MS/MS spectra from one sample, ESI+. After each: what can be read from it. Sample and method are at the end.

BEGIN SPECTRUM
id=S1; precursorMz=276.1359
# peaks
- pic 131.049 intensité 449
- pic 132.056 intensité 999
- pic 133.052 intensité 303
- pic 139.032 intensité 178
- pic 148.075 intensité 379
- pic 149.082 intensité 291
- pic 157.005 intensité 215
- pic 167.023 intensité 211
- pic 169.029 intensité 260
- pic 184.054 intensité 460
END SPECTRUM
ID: Probably not a sample metabolite as such: calcium adduct ion, CaC10H24N2O4+. Confidence 0.52. Retention 0.9 min.

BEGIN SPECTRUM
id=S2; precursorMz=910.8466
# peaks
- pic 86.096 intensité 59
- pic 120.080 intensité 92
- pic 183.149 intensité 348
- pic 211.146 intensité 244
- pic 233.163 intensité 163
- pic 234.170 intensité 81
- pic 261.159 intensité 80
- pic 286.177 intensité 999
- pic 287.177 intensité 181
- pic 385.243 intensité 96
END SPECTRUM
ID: By mass alone: 86.096 C5H12N+. Retention 3.7 min.

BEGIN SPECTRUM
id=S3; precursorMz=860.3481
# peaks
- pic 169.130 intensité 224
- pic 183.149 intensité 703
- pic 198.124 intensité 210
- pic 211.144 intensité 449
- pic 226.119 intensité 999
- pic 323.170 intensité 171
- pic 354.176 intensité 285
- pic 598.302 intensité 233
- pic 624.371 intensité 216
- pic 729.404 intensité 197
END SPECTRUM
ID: Unknown. Retention 4.9 min.

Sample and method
Organism: Homo sapiens
Mass spectrometer: maXis
Study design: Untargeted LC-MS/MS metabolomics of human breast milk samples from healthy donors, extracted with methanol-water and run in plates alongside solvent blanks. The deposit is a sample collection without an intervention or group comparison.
Sample metadata: clinical group: healthy; material: breast milk; method: positive ESI, C18 RP-UPLC, maXis Impact, 5 uL injection; extract: methanol-water (4:1)
